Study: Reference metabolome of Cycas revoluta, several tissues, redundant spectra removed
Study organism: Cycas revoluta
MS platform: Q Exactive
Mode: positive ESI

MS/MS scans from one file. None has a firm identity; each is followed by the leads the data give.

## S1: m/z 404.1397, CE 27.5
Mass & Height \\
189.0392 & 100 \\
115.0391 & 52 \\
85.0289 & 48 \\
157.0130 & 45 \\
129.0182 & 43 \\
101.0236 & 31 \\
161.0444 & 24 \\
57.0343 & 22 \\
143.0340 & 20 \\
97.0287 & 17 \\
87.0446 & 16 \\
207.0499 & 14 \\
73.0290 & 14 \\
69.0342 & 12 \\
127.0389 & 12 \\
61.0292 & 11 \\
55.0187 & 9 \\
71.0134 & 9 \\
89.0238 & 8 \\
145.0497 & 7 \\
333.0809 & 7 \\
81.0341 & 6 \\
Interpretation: Likely formula C13H22O13 ([M+NH4]+, ion C13H26NO13+).
Ranked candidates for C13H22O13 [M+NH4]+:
- O=C(O)OC1C(O)C(CO)OC(OC2C(CO)OC(O)C(O)C2O)C1O, p=0.09
- O=C(O)OC1C(O)C(CO)OC1(CO)OC1OC(CO)C(O)C(O)C1O, p=0.08
- O=C(O)C1(OC2(CO)OC(CO)C(O)C2O)OC(CO)C(O)C(O)C1O, p=0.06
- something else, p=0.77
Peak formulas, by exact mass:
- m/z 333.0809 C13H17O10+
- m/z 207.0499 C7H11O7+
- m/z 189.0392 C7H9O6+
- m/z 161.0444 C6H9O5+
- m/z 157.0130 C6H5O5+
- m/z 145.0497 C6H9O4+
- m/z 143.0340 C6H7O4+
- m/z 129.0182 C5H5O4+
- m/z 127.0389 C6H7O3+
- m/z 115.0391 C5H7O3+
- m/z 101.0236 C4H5O3+
- m/z 97.0287 C5H5O2+
- m/z 89.0238 C3H5O3+
- m/z 87.0446 C4H7O2+
- m/z 85.0289 C4H5O2+
- m/z 81.0341 C5H5O+
- m/z 73.0290 C3H5O2+
- m/z 71.0134 C3H3O2+
- m/z 69.0342 C4H5O+
- m/z 61.0292 C2H5O2+
- m/z 57.0343 C3H5O+
- m/z 55.0187 C3H3O+

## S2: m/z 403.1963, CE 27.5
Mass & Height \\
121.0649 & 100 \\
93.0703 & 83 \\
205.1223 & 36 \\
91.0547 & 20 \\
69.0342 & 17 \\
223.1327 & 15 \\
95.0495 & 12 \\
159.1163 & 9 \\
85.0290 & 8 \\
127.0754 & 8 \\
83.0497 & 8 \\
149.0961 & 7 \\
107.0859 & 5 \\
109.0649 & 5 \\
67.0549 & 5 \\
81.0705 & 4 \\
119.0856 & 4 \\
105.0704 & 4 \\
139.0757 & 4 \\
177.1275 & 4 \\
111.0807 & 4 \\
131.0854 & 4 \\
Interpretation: Likely formula C19H30O9 ([M+H]+, ion C19H31O9+).
Peak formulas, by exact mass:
- m/z 223.1327 C13H19O3+
- m/z 205.1223 C13H17O2+
- m/z 159.1163 C12H15+
- m/z 149.0961 C10H13O+
- m/z 127.0754 C7H11O2+
- m/z 121.0649 C8H9O+
- m/z 119.0856 C9H11+
- m/z 109.0649 C7H9O+
- m/z 107.0859 C8H11+
- m/z 95.0495 C6H7O+
- m/z 93.0703 C7H9+
- m/z 91.0547 C7H7+
- m/z 85.0290 C4H5O2+
- m/z 83.0497 C5H7O+
- m/z 81.0705 C6H9+
- m/z 69.0342 C4H5O+
- m/z 67.0549 C5H7+

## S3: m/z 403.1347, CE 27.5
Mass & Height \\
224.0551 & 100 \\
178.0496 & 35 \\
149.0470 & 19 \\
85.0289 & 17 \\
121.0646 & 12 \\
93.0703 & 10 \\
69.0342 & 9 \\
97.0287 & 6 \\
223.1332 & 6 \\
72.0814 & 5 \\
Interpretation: Likely formula C16H19NO10 ([M+NH4]+, ion C16H23N2O10+).
Peak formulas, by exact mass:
- m/z 224.0551 C10H10NO5+
- m/z 223.1332 C13H19O3+
- m/z 178.0496 C9H8NO3+
- m/z 149.0470 C8H7NO2+•
- m/z 121.0646 C8H9O+
- m/z 97.0287 C5H5O2+
- m/z 93.0703 C7H9+
- m/z 85.0289 C4H5O2+
- m/z 72.0814 C4H10N+
- m/z 69.0342 C4H5O+

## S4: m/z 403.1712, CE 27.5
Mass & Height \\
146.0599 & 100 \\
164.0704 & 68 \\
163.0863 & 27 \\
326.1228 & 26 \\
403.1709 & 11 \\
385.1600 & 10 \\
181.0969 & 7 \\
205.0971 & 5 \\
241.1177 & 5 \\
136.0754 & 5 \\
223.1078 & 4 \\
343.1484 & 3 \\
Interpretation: Likely formula C17H26N2O9 ([M+H]+, ion C17H27N2O9+).
Peak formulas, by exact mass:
- m/z 403.1709 precursor
- m/z 385.1600 C17H25N2O8+
- m/z 326.1228 C15H20NO7+
- m/z 241.1177 C11H17N2O4+
- m/z 223.1078 C11H15N2O3+
- m/z 205.0971 C11H13N2O2+
- m/z 181.0969 C9H13N2O2+
- m/z 164.0704 C9H10NO2+
- m/z 163.0863 C9H11N2O+
- m/z 146.0599 C9H8NO+
- m/z 136.0754 C8H10NO+

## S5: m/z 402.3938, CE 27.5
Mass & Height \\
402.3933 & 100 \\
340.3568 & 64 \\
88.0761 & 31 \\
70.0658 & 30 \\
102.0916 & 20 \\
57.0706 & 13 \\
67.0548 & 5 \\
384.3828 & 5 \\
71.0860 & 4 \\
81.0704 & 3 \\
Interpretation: [M+H]+ of C24H51NO3; a weak lead is 2-[2-(2-hydroxyethoxy)ethyl-octadecylamino]ethanol, CCCCCCCCCCCCCCCCCCN(CCO)CCOCCO or something close to it. Likely class: Organonitrogen compounds.
Ranked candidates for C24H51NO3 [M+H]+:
- 2-[2-(2-hydroxyethoxy)ethyl-octadecylamino]ethanol, CCCCCCCCCCCCCCCCCCN(CCO)CCOCCO, p=0.64
- something else, p=0.36
Peak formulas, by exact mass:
- m/z 402.3933 precursor
- m/z 384.3828 C24H50NO2+
- m/z 340.3568 C22H46NO+
- m/z 102.0916 C5H12NO+
- m/z 88.0761 C4H10NO+
- m/z 81.0704 C6H9+
- m/z 71.0860 C5H11+
- m/z 70.0658 C4H8N+
- m/z 67.0548 C5H7+
- m/z 57.0706 C4H9+

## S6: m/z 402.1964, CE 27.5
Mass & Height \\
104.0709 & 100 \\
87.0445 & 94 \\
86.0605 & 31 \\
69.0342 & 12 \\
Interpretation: Tentative formulas, best first: C15H32NO11+ (score 0.86, explains 97%). Under C15H32NO11+: fragment formulas: 87.0445 C4H7O2+, 69.0342 C4H5O+.

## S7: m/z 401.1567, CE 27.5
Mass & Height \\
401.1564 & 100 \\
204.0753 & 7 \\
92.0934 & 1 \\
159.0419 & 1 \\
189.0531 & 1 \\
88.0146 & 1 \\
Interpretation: Likely formula C20H26O7 ([M+Na]+, ion C20H26NaO7+).
Ranked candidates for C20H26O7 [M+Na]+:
- CCc1cc(OC)c(OC(CO)C(O)c2ccc(OC)c(O)c2)c(OC)c1 (in silico), p=0.10
- 4,7,9,9'-Tetrahydroxy-3,3'-dimethoxy-8-O-4'-neolignan, COc1cc(C(O)C(CO)Oc2ccc(CCCO)cc2OC)ccc1O, p=0.06
- something else, p=0.84
Peak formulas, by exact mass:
- m/z 401.1564 precursor
- m/z 204.0753 C10H13NaO3+•
- m/z 189.0531 C9H10NaO3+
- m/z 159.0419 C8H8NaO2+

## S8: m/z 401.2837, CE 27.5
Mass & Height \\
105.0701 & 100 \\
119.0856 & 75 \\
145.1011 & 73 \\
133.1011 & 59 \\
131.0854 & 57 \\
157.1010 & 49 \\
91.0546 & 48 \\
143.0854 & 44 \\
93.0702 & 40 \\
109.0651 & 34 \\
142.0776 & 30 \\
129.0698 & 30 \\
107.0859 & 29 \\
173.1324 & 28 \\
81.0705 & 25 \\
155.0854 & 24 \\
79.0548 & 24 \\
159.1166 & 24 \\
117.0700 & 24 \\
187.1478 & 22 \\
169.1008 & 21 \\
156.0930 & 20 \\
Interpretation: Tentative formulas, best first: C29H37O+ (score 0.89, explains 100%). Under C29H37O+: main product ions: 187.1478 C14H19+, 173.1324 C13H17+, 169.1008 C13H13+, 159.1166 C12H15+, 157.1010 C12H13+, 155.0854 C12H11+, 145.1011 C11H13+, 143.0854 C11H11+, 133.1011 C10H13+, 131.0854 C10H11+, 129.0698 C10H9+, 119.0856 C9H11+, 117.0700 C9H9+, 109.0651 C7H9O+, 107.0859 C8H11+, 105.0701 C8H9+, 93.0702 C7H9+, 91.0546 C7H7+, 81.0705 C6H9+, 79.0548 C6H7+.

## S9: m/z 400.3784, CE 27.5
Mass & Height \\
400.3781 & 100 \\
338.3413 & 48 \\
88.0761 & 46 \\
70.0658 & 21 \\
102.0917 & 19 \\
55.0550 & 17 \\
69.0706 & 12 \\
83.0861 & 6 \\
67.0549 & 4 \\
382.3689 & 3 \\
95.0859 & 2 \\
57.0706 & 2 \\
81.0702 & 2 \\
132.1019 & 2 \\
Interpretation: Likely formula C24H49NO3 ([M+H]+, ion C24H50NO3+). Likely class: Organonitrogen compounds.
Ranked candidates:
- CCCCCCCCC=CCCCCCCCCN(CCO)CCOCCO as [M+H]+, p=0.34
- tris(2-hydroxyethyl)-[(Z)-octadec-9-enyl]azanium, CCCCCCCCC=CCCCCCCCC[N+](CCO)(CCO)CCO as [M]+, p=0.04
- something else, p=0.62
Peak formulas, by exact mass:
- m/z 400.3781 precursor
- m/z 382.3689 C24H48NO2+
- m/z 338.3413 C22H44NO+
- m/z 102.0917 C5H12NO+
- m/z 95.0859 C7H11+
- m/z 88.0761 C4H10NO+
- m/z 83.0861 C6H11+
- m/z 70.0658 C4H8N+
- m/z 69.0706 C5H9+
- m/z 67.0549 C5H7+
- m/z 55.0550 C4H7+

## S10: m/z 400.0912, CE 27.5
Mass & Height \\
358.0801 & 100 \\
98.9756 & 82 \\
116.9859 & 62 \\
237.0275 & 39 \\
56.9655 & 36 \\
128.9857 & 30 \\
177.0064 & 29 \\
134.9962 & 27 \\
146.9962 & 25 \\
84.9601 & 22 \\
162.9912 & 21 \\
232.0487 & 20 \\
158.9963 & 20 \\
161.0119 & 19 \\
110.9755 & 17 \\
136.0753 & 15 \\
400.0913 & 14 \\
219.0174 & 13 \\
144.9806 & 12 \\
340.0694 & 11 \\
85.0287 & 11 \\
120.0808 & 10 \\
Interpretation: Likely calcium adduct ion: CaC15H22NO9+.

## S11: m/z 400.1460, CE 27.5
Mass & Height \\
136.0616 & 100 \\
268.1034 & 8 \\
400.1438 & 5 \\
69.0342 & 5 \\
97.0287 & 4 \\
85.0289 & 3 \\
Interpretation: [M+H]+ of C15H21N5O8; a weak lead is Nc1ncnc2c1ncn2C1OC(COC2OC(CO)C(O)C2O)C(O)C1O or something close to it.
Ranked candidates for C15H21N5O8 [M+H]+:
- Nc1ncnc2c1ncn2C1OC(COC2OC(CO)C(O)C2O)C(O)C1O, p=0.34
- Nc1ncnc2c1ncn2C1OC(CO)C(OC2OC(CO)C(O)C2O)C1O, p=0.18
- Nc1ncnc2c1ncn2C1OC(CO)C(O)C1OC1OC(CO)C(O)C1O, p=0.11
- Nc1ncnc2c1ncn2C1OC(COC2OCC(O)C(O)C2O)C(O)C1O, p=0.04
- OCC1OC(Nc2ncnc3c2ncn3C2OC(CO)C(O)C2O)C(O)C1O, p=0.04
- something else, p=0.29
Peak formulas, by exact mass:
- m/z 400.1438 precursor
- m/z 136.0616 C5H6N5+
- m/z 69.0342 C4H5O+

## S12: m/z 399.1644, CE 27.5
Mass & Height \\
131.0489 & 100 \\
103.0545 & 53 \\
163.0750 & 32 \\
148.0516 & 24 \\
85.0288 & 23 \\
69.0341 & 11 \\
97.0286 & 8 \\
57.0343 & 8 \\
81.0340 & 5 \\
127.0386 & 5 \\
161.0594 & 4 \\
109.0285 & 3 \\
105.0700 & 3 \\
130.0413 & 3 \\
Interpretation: [M+H-H2O]+ of C19H28O10; a weak lead is COc1cc(C=CCO)ccc1OC(CO)COC1OC(CO)C(O)C(O)C1O or something close to it.
Ranked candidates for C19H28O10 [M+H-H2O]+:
- COc1cc(C=CCO)ccc1OC(CO)COC1OC(CO)C(O)C(O)C1O, p=0.14
- COc1cc(C=CCOC(CO)COC2OC(CO)C(O)C(O)C2O)ccc1O, p=0.04
- something else, p=0.82
Peak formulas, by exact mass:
- m/z 163.0750 C10H11O2+
- m/z 161.0594 C10H9O2+
- m/z 148.0516 C9H8O2+•
- m/z 131.0489 C9H7O+
- m/z 127.0386 C6H7O3+
- m/z 103.0545 C8H7+
- m/z 97.0286 C5H5O2+
- m/z 85.0288 C4H5O2+
- m/z 81.0340 C5H5O+
- m/z 69.0341 C4H5O+
- m/z 57.0343 C3H5O+

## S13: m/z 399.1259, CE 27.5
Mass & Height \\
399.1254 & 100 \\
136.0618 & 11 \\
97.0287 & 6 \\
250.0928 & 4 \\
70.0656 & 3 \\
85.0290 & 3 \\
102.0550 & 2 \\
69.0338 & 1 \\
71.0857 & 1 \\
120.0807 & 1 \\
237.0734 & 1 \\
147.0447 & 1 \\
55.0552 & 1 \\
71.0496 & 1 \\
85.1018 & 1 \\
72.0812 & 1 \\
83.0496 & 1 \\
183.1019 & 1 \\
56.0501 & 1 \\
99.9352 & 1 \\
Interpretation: Tentative formulas, best first: C14H19N6O8+ (score 0.67, explains 93%). If right, neutral C14H18N6O8, [M+H]+. Under C14H19N6O8+: fragments: 237.0734 C8H9N6O3+, 183.1019 C10H15O3+, 147.0447 C9H7O2+, 136.0618 C5H6N5+, 120.0807 C8H10N+, 102.0550 C4H8NO2+, 97.0287 C5H5O2+, 85.1018 C6H13+, 85.0290 C4H5O2+, 83.0496 C5H7O+, 72.0812 C4H10N+, 71.0857 C5H11+, 71.0496 C4H7O+, 70.0656 C4H8N+, 69.0338 C4H5O+, 56.0501 C3H6N+, 55.0552 C4H7+. Neutral losses: C6H10O5 to 237.0734.

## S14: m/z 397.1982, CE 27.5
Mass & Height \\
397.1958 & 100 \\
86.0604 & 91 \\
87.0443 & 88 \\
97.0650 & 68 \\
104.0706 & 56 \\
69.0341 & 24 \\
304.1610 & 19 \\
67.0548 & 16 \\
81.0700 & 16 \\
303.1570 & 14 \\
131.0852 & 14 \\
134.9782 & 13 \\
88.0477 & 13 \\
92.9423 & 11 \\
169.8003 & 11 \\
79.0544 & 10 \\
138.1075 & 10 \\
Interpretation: Tentative formulas, best first: C20H33N2O2S2+ (score 0.30, explains 79%). Small ions: 131.0852 C10H11+, 104.0706 C4H10NO2+, 97.0650 C6H9O+, 87.0443 C4H7O2+, 86.0604 C4H8NO+, 81.0700 C6H9+, 79.0544 C6H7+, 69.0341 C4H5O+, 67.0548 C5H7+.

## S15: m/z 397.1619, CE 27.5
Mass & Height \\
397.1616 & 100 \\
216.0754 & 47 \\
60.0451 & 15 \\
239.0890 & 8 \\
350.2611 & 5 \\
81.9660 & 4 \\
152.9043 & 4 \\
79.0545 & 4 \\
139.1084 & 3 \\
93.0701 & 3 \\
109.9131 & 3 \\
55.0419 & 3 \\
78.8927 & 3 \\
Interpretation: [M+Na]+ of C21H26O6; best candidate, uncertain: C=CCc1cc(OC)c(OC(C)C(O)c2ccc(O)c(OC)c2)c(OC)c1.
Ranked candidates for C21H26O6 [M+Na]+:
- C=CCc1cc(OC)c(OC(C)C(O)c2ccc(O)c(OC)c2)c(OC)c1, p=0.61
- something else, p=0.39
Peak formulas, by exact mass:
- m/z 397.1616 precursor
- m/z 239.0890 C10H16NaO5+
- m/z 216.0754 C11H13NaO3+•
- m/z 93.0701 C7H9+
- m/z 79.0545 C6H7+

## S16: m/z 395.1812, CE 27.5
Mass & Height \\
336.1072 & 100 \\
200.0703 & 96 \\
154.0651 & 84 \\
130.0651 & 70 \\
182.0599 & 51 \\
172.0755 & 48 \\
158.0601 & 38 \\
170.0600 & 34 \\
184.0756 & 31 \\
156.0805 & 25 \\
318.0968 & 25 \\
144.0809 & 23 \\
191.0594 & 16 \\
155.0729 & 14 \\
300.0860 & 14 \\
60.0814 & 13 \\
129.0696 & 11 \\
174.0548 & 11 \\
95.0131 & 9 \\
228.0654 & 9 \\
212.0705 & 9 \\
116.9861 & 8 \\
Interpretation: Tentative formulas, best first: C19H27N2O7+ (score 0.61, explains 94%). If right, neutral C19H26N2O7, [M+H]+. Under C19H27N2O7+: main product ions: 336.1072 C16H18NO7+, 318.0968 C16H16NO6+, 300.0860 C16H14NO5+, 212.0705 C13H10NO2+, 200.0703 C12H10NO2+, 184.0756 C12H10NO+, 182.0599 C12H8NO+, 174.0548 C10H8NO2+, 172.0755 C11H10NO+, 170.0600 C11H8NO+, 158.0601 C10H8NO+, 156.0805 C11H10N+, 154.0651 C11H8N+, 144.0809 C10H10N+, 130.0651 C9H8N+, 129.0696 C10H9+, 95.0131 C5H3O2+, 60.0814 C3H10N+. Neutral losses: C3H9N to 336.1072.

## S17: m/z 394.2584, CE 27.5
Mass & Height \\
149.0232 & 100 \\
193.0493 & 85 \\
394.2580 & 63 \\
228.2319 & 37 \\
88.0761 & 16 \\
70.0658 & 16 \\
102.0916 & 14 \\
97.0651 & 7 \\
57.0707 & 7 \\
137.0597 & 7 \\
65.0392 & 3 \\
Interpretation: Tentative composition C22H36NO5+.
Peak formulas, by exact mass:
- m/z 394.2580 precursor
- m/z 228.2319 C14H30NO+
- m/z 193.0493 C10H9O4+
- m/z 149.0232 C8H5O3+
- m/z 137.0597 C8H9O2+
- m/z 102.0916 C5H12NO+
- m/z 97.0651 C6H9O+
- m/z 88.0761 C4H10NO+
- m/z 70.0658 C4H8N+
- m/z 57.0707 C4H9+

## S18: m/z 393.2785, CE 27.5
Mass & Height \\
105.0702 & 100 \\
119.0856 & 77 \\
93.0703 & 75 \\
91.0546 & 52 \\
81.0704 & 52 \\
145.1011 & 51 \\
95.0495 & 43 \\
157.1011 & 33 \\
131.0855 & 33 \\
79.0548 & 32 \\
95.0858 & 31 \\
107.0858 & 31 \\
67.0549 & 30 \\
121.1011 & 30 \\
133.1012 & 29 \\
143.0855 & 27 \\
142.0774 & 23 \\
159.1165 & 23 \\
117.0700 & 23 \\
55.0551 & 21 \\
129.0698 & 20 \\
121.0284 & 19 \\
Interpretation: Likely formula C27H36O2 ([M+H]+, ion C27H37O2+).
Ranked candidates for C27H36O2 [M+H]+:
- 3-hydroxy-10'-apo-alpha-carotenal, CC(C=CC=O)=CC=CC=C(C)C=CC=C(C)C=CC1C(C)=CC(O)CC1(C)C, p=0.37
- something else, p=0.63
Peak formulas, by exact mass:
- m/z 159.1165 C12H15+
- m/z 157.1011 C12H13+
- m/z 145.1011 C11H13+
- m/z 143.0855 C11H11+
- m/z 142.0774 C11H10+•
- m/z 133.1012 C10H13+
- m/z 131.0855 C10H11+
- m/z 129.0698 C10H9+
- m/z 121.1011 C9H13+
- m/z 121.0284 C7H5O2+
- m/z 119.0856 C9H11+
- m/z 117.0700 C9H9+
- m/z 107.0858 C8H11+
- m/z 105.0702 C8H9+
- m/z 95.0858 C7H11+
- m/z 95.0495 C6H7O+
- m/z 93.0703 C7H9+
- m/z 91.0546 C7H7+
- m/z 81.0704 C6H9+
- m/z 79.0548 C6H7+
- m/z 67.0549 C5H7+
- m/z 55.0551 C4H7+

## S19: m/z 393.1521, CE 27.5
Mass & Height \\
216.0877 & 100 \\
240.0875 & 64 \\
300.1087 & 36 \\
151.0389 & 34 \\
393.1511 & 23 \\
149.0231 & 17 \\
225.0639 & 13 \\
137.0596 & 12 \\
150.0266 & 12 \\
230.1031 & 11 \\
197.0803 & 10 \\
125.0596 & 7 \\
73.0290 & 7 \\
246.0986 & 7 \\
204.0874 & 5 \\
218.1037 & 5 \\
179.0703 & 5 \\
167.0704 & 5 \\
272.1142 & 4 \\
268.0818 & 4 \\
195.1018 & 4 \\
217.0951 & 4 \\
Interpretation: [M+H]+ of C16H20N6O6; best candidate, uncertain: COC(=O)NC(C(=O)OC)C(O)Cc1c(C)nc2n(C)c3nc[nH]c3c(=O)n12.
Ranked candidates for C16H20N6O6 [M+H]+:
- COC(=O)NC(C(=O)OC)C(O)Cc1c(C)nc2n(C)c3nc[nH]c3c(=O)n12, p=0.62
- something else, p=0.38
Peak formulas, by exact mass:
- m/z 393.1511 precursor
- m/z 300.1087 C14H14N5O3+
- m/z 272.1142 C13H14N5O2+
- m/z 246.0986 C11H12N5O2+
- m/z 218.1037 C10H12N5O+
- m/z 197.0803 C10H13O4+
- m/z 179.0703 C10H11O3+
- m/z 167.0704 C9H11O3+
- m/z 151.0389 C8H7O3+
- m/z 149.0231 C8H5O3+
- m/z 137.0596 C8H9O2+
- m/z 125.0596 C7H9O2+
- m/z 73.0290 C3H5O2+

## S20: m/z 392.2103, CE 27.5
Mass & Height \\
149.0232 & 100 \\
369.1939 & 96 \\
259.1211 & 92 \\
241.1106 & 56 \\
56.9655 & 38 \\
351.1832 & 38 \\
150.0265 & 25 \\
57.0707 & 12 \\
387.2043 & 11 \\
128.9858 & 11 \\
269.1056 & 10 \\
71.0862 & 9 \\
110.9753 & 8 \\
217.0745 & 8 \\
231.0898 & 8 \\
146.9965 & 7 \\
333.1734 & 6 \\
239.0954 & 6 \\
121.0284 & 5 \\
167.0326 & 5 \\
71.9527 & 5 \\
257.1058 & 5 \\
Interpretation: Likely calcium adduct ion: CaC17H37N2O3Cl+.

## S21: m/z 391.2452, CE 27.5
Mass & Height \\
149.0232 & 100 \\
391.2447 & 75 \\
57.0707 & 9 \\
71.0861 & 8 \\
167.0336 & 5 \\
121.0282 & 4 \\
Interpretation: Tentative formulas, best first: C21H36NaO5+ (score 0.10, explains 79%). Small ions: 71.0861 C5H11+.

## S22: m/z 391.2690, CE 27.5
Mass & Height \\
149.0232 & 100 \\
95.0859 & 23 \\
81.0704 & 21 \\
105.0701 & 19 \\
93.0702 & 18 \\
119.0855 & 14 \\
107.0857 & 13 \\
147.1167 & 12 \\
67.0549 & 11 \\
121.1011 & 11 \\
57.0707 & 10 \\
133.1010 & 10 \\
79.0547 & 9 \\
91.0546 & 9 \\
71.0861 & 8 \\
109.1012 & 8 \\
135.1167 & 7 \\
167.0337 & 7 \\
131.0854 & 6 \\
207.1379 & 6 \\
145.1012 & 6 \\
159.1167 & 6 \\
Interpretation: Small ions: 159.1167 C12H15+, 147.1167 C11H15+, 145.1012 C11H13+, 135.1167 C10H15+, 133.1010 C10H13+, 131.0854 C10H11+, 121.1011 C9H13+, 119.0855 C9H11+, 109.1012 C8H13+, 107.0857 C8H11+, 105.0701 C8H9+, 95.0859 C7H11+, 93.0702 C7H9+, 91.0546 C7H7+, 81.0704 C6H9+, 79.0547 C6H7+, 71.0861 C5H11+, 67.0549 C5H7+.
